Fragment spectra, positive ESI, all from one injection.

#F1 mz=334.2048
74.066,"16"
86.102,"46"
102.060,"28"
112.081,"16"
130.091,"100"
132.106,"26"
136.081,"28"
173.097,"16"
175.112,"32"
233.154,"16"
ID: Tentative composition C16H32NO4S+. The call may need more than this one scan. Some main peaks are unassigned, so the spectrum may be mixed. RT = 2.7 min

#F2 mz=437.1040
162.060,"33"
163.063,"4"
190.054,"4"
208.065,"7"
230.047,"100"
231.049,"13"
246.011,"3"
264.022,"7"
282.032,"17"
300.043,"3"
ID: Tentative formulas, best first: C19H21N2O8S+ (score 0.12, explains 95%). RT = 2.9 min

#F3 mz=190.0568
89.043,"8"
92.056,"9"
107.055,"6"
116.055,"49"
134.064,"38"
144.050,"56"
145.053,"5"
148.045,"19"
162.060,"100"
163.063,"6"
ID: Reads as aluminium adduct ion (AlC10H11O2+). Estimated probability 0.58. RT = 2.8 min

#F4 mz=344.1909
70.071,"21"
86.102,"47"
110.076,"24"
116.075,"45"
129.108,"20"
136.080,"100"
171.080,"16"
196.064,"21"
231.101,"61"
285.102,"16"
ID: Unassigned. RT = 2.7 min

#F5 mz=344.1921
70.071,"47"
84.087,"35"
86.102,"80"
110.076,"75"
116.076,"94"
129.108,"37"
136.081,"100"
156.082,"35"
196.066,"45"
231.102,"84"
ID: Fragments with one fitting formula: 156.082 C11H10N+. RT = 2.6 min

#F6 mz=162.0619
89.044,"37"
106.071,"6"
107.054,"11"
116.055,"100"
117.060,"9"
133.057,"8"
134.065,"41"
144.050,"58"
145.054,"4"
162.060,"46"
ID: Ion C6H12NO2S+, likely [M+H]+ of C6H11NO2S; structure open. Estimated probability 0.83. RT = 2.8 min.
Peaks: 162.060 precursor; 144.050 C6H10NOS+ (loss of H2O); 134.065 C5H12NOS+ (loss of CO); 116.055 C5H10NS+ (loss of CH2O2); 107.054 C4H11OS+ (loss of C2HNO); 106.071 C4H12NS+ (loss of C2O2)

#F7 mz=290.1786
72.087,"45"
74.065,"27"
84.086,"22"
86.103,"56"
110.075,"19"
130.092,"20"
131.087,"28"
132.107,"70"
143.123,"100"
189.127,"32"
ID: Fragments with one fitting formula: 131.087 C10H11+. RT = 2.6 min

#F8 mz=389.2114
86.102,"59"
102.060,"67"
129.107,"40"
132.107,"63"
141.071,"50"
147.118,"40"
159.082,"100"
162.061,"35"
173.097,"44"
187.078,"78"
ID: Fragments with one fitting formula: 147.118 C11H15+, 141.071 C11H9+. RT = 2.8 min

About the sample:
Species: Mus musculus
MS platform: impact
Study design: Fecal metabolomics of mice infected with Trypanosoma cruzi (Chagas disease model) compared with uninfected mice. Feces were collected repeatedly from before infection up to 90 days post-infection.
This injection: time: day 17 post-infection; infection phase: post; latitude and longitude as deposited: 32.84 N, 117.26 W; extract: 50% methanol; method: LC-MS C18 positive ESI, maXis Impact; treatment: Trypanosoma cruzi infection (CL+Luc); health: Chagas disease (infected); material: feces
